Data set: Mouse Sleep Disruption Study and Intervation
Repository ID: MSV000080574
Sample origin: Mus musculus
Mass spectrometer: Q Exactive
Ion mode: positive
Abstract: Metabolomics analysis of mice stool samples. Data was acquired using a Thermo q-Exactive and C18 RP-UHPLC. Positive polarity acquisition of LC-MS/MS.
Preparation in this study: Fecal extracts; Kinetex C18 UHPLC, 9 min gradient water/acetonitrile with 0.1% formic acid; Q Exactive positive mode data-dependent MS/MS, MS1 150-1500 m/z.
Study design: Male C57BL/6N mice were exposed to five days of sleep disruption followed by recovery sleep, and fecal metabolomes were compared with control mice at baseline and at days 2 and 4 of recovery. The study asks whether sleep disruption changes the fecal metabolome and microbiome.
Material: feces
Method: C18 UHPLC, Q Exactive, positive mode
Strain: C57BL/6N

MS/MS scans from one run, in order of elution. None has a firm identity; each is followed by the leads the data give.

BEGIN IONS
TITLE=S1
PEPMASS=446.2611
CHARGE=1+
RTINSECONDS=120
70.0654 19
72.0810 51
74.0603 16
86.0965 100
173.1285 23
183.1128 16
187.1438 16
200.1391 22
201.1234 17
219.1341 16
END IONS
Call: Best ion formula, uncertain: C19H36N5O7+. This scan alone may not settle the call. Estimated probability 0.76.
Assigned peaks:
70.0654 C4H8N+
72.0810 C4H10N+
74.0603 C3H8NO+
86.0965 C5H12N+
173.1285 C8H17N2O2+
183.1128 C9H15N2O2+
187.1438 C9H19N2O2+
200.1391 C9H18N3O2+
201.1234 C9H17N2O3+
219.1341 C9H19N2O4+

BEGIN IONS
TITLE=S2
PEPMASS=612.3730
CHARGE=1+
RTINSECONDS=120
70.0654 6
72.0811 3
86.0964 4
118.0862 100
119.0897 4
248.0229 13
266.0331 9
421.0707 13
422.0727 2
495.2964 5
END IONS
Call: Fragments with one fitting formula: 118.0862 C5H12NO2+, 70.0654 C4H8N+.

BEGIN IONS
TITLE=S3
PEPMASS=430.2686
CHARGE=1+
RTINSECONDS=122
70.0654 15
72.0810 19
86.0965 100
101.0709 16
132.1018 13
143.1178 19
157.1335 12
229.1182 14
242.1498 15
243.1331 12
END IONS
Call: Formula candidates: C24H36N3O4+ (100% of fragment height). Fragments with one fitting formula: 157.1335 C8H17N2O+, 101.0709 C4H9N2O+, 86.0965 C5H12N+, 72.0810 C4H10N+, 70.0654 C4H8N+. Commonly read as 86.0965 (leucine or isoleucine immonium), though other structures fit.

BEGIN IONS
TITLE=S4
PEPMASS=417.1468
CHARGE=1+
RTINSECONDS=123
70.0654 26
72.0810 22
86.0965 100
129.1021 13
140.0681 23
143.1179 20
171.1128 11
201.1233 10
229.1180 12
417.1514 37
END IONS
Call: Formula candidates: C15H26N2NaO10+ (96% of fragment height). Fragments with one fitting formula: 143.1179 C7H15N2O+, 86.0965 C5H12N+, 72.0810 C4H10N+, 70.0654 C4H8N+. Commonly read as 86.0965 (leucine or isoleucine immonium), 70.0654 (proline immonium), though other structures fit.

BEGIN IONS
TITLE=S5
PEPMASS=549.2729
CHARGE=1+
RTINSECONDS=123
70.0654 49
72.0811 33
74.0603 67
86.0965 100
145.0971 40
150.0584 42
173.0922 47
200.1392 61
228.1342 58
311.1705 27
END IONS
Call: Fragments with one fitting formula: 145.0971 C6H13N2O2+, 86.0965 C5H12N+, 74.0603 C3H8NO+, 72.0811 C4H10N+, 70.0654 C4H8N+. Commonly read as 86.0965 (leucine or isoleucine immonium), 70.0654 (proline immonium), though other structures fit.

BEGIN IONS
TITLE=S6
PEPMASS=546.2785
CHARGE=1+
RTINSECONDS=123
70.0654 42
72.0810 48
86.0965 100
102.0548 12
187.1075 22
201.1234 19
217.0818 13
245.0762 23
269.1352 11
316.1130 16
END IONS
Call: Best ion formula, uncertain: C23H40N5O10+. This scan alone may not settle the call. Estimated probability 0.66.
Assigned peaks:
70.0654 C4H8N+
72.0810 C4H10N+
86.0965 C5H12N+
102.0548 C4H8NO2+
187.1075 C8H15N2O3+
201.1234 C9H17N2O3+
217.0818 C8H13N2O5+
245.0762 C9H13N2O6+
269.1352 C9H21N2O7+
316.1130 C12H18N3O7+

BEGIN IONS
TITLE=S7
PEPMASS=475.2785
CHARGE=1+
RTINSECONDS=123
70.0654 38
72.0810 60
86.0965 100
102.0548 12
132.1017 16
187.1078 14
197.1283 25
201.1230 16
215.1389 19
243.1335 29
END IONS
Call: Likely formula C21H38N4O8 ([M+H]+, ion C21H39N4O8+). Estimated probability 0.85.
Assigned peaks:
70.0654 C4H8N+
72.0810 C4H10N+
86.0965 C5H12N+
102.0548 C4H8NO2+
132.1017 C6H14NO2+
187.1078 C8H15N2O3+
197.1283 C10H17N2O2+
201.1230 C9H17N2O3+
215.1389 C10H19N2O3+
243.1335 C11H19N2O4+

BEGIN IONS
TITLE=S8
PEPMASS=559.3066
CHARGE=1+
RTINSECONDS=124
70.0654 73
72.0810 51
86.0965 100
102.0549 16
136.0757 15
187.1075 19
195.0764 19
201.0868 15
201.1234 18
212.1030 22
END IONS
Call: Likely formula C24H42N6O9 ([M+H]+, ion C24H43N6O9+). This scan alone may not settle the call. Estimated probability 0.72.
Assigned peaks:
70.0654 C4H8N+
72.0810 C4H10N+
86.0965 C5H12N+
102.0549 C4H8NO2+
136.0757 C8H10NO+
187.1075 C8H15N2O3+
195.0764 C9H11N2O3+
201.0868 C8H13N2O4+
201.1234 C9H17N2O3+
212.1030 C9H14N3O3+

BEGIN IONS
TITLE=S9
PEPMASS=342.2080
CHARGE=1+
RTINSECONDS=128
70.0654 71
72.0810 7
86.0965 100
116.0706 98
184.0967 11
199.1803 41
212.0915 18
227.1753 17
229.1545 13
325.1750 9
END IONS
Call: Fragments with one fitting formula: 116.0706 C5H10NO2+, 86.0965 C5H12N+, 72.0810 C4H10N+, 70.0654 C4H8N+. Commonly read as 86.0965 (leucine or isoleucine immonium), 70.0654 (proline immonium), though other structures fit.

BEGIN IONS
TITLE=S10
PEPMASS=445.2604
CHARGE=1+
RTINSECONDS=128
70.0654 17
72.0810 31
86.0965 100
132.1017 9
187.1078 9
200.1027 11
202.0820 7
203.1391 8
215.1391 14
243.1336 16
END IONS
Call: Fragments with one fitting formula: 86.0965 C5H12N+, 72.0810 C4H10N+, 70.0654 C4H8N+. Commonly read as 86.0965 (leucine or isoleucine immonium), 70.0654 (proline immonium), though other structures fit.

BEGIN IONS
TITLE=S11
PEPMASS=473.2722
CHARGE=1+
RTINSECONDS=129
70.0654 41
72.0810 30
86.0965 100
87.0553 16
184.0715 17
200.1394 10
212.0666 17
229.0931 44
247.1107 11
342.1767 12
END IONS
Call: Likely formula C20H36N6O7 ([M+H]+, ion C20H37N6O7+). Estimated probability 0.86.
Assigned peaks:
70.0654 C4H8N+
72.0810 C4H10N+
86.0965 C5H12N+
87.0553 C3H7N2O+
184.0715 C7H10N3O3+
200.1394 C9H18N3O2+
212.0666 C8H10N3O4+
229.0931 C8H13N4O4+
342.1767 C14H24N5O5+ (C6H13NO2 lost)

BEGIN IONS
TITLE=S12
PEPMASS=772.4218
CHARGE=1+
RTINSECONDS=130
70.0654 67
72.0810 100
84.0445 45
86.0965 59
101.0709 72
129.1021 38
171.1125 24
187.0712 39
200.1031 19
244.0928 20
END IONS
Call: Fragments with one fitting formula: 101.0709 C4H9N2O+, 86.0965 C5H12N+, 84.0445 C4H6NO+, 72.0810 C4H10N+, 70.0654 C4H8N+. Commonly read as 86.0965 (leucine or isoleucine immonium), 84.0445 (glutamate or glutamine fragment), 70.0654 (proline immonium), though other structures fit.

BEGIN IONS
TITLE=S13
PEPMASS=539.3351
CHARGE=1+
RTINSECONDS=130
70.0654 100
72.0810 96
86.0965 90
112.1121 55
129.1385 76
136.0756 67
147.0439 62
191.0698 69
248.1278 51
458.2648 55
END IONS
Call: Fragments with one fitting formula: 129.1385 C7H17N2+, 112.1121 C7H14N+, 86.0965 C5H12N+, 72.0810 C4H10N+, 70.0654 C4H8N+. Commonly read as 86.0965 (leucine or isoleucine immonium), 70.0654 (proline immonium), though other structures fit.

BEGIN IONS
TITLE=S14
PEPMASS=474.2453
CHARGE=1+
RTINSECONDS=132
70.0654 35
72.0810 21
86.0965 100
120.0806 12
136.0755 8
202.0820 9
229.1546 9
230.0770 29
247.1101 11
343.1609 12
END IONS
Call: Fragments with one fitting formula: 86.0965 C5H12N+, 72.0810 C4H10N+, 70.0654 C4H8N+. Commonly read as 70.0654 (proline immonium), though other structures fit.

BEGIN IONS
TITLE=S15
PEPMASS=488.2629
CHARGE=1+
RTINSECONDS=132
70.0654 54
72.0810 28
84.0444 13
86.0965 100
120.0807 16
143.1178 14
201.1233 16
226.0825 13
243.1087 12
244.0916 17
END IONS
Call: Fragments with one fitting formula: 86.0965 C5H12N+, 84.0444 C4H6NO+, 72.0810 C4H10N+, 70.0654 C4H8N+. Commonly read as 86.0965 (leucine or isoleucine immonium), 70.0654 (proline immonium), though other structures fit.
